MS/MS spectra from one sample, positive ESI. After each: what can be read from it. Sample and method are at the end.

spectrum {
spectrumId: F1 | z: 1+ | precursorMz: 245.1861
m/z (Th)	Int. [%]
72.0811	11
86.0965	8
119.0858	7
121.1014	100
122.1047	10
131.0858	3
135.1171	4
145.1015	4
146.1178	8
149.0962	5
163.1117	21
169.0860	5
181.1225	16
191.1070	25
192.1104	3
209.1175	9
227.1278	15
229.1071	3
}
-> Ion C12H25N2O3+, likely [M+H]+ of C12H24N2O3; structure open. Class: Carboxylic acids and derivatives. A better scan would help confirm this. Eluted at 2.6 min.
Structure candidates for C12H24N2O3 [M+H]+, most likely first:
COC(=O)C(CC(C)C)NC(=O)C(N)C(C)C: 14%
other: 86%
Peak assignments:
72.0811 = C4H10N+ (C8H15NO3 lost)
86.0965 = C5H12N+ (C7H13NO3 lost)
119.0858 = C9H11+ (C3H14N2O3 lost)
121.1014 = C9H13+ (C3H12N2O3 lost)
135.1171 = C10H15+ (C2H10N2O3 lost)
146.1178 = C7H16NO2+ (C5H9NO lost)
149.0962 = C10H13O+ (C2H12N2O2 lost)
163.1117 = C11H15O+ (CH10N2O2 lost)
181.1225 = C11H17O2+ (CH8N2O lost)

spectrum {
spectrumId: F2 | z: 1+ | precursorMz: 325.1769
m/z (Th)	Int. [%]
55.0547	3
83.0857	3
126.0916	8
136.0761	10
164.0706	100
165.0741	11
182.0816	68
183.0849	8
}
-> Tentative formulas, best first: C16H25N2O5+ 0.21. By mass alone: 136.0761 C8H10NO+, 126.0916 C7H12NO+. Eluted at 2.7 min.

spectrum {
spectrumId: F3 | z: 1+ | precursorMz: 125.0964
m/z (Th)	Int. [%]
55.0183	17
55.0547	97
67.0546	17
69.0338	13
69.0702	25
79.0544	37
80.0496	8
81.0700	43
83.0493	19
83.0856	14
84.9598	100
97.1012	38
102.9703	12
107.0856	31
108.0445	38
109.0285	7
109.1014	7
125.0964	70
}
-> Ion C8H13O+, likely [M+H]+ of C8H12O; structure open. Eluted at 2.7 min.
Peak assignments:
55.0183 = C3H3O+ (C5H10 lost)
55.0547 = C4H7+ (C4H6O lost)
67.0546 = C5H7+ (C3H6O lost)
69.0338 = C4H5O+ (C4H8 lost)
69.0702 = C5H9+ (C3H4O lost)
79.0544 = C6H7+ (C2H6O lost)
81.0700 = C6H9+ (C2H4O lost)
83.0493 = C5H7O+ (C3H6 lost)
83.0856 = C6H11+ (C2H2O lost)
97.1012 = C7H13+ (CO lost)
107.0856 = C8H11+ (H2O lost)
125.0964 = C8H13O+ precursor

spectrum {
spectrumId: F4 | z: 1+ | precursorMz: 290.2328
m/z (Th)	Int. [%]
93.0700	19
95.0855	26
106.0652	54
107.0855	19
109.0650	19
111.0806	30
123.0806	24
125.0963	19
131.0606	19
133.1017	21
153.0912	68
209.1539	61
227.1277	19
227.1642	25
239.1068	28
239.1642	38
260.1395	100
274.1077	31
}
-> Tentative composition C15H32NO4+. A better scan would help confirm this. Eluted at 2.7 min.
Peak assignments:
93.0700 = C7H9+ (C8H23NO4 lost)
95.0855 = C7H11+ (C8H21NO4 lost)
107.0855 = C8H11+ (C7H21NO4 lost)
109.0650 = C7H9O+ (C8H23NO3 lost)
111.0806 = C7H11O+ (C8H21NO3 lost)
123.0806 = C8H11O+ (C7H21NO3 lost)
125.0963 = C8H13O+ (C7H19NO3 lost)
133.1017 = C10H13+ (C5H19NO4 lost)
153.0912 = C9H13O2+ (C6H19NO2 lost)
209.1539 = C13H21O2+ (C2H11NO2 lost)
227.1642 = C13H23O3+ (C2H9NO lost)

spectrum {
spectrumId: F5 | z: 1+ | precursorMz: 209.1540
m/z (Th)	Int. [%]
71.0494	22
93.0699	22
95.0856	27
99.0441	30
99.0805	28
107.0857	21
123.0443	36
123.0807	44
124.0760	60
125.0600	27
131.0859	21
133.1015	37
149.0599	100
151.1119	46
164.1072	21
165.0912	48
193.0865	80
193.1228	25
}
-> Tentative composition C13H21O2+. Eluted at 2.7 min.
Structure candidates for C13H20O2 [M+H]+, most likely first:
CC(=O)C=CC12OC1(C)CCCC2(C)C: 33%
CC1CC=C2C(C)(C)CC(=O)CC2(C)O1: 5%
other: 62%
Peak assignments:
71.0494 = C4H7O+ (C9H14O lost)
93.0699 = C7H9+ (C6H12O2 lost)
95.0856 = C7H11+ (C6H10O2 lost)
99.0441 = C5H7O2+ (C8H14 lost)
99.0805 = C6H11O+ (C7H10O lost)
107.0857 = C8H11+ (C5H10O2 lost)
123.0443 = C7H7O2+ (C6H14 lost)
123.0807 = C8H11O+ (C5H10O lost)
125.0600 = C7H9O2+ (C6H12 lost)
131.0859 = C10H11+ (C3H10O2 lost)
133.1015 = C10H13+ (C3H8O2 lost)
151.1119 = C10H15O+ (C3H6O lost)
165.0912 = C10H13O2+ (C3H8 lost)
193.1228 = C12H17O2+ (CH4 lost)

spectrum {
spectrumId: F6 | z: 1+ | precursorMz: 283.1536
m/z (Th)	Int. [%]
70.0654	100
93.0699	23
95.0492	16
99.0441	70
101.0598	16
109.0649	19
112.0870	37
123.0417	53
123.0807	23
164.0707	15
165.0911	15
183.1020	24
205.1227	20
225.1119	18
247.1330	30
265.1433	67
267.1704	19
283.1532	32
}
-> Neutral losses: H2O to 265.1433, 2 H2O to 247.1330. By mass alone: 123.0807 C8H11O+, 112.0870 C5H10N3+, 109.0649 C7H9O+, 101.0598 C5H9O2+, 99.0441 C5H7O2+, 95.0492 C6H7O+, 93.0699 C7H9+, 70.0654 C4H8N+. Possible markers: 70.0654 (proline immonium). Eluted at 2.7 min.

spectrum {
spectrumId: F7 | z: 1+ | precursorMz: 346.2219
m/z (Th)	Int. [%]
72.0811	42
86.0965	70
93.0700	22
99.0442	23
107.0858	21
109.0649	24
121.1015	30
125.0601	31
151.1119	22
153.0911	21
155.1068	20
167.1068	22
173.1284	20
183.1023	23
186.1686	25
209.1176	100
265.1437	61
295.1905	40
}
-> Tentative composition C17H32NO6+. Eluted at 2.8 min.
Peak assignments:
93.0700 = C7H9+
99.0442 = C5H7O2+
107.0858 = C8H11+
109.0649 = C7H9O+
121.1015 = C9H13+
125.0601 = C7H9O2+
151.1119 = C10H15O+ (C7H17NO5 lost)
153.0911 = C9H13O2+ (C8H19NO4 lost)
155.1068 = C9H15O2+ (C8H17NO4 lost)
167.1068 = C10H15O2+ (C7H17NO4 lost)
183.1023 = C10H15O3+ (C7H17NO3 lost)
265.1437 = C15H21O4+ (C2H11NO2 lost)

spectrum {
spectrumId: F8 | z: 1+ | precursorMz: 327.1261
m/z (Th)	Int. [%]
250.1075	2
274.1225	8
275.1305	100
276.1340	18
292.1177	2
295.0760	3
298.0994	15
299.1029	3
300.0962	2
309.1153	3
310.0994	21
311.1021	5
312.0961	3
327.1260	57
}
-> Ion C19H20ClN2O+, likely [M+H]+ of C19H19ClN2O; structure open. Eluted at 2.8 min.

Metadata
Source: Homo sapiens
Acquired on: Q Exactive
Study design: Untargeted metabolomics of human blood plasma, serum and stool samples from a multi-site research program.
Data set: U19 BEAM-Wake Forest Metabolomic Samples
Tags: Serum, Plasma, Fecal
MassIVE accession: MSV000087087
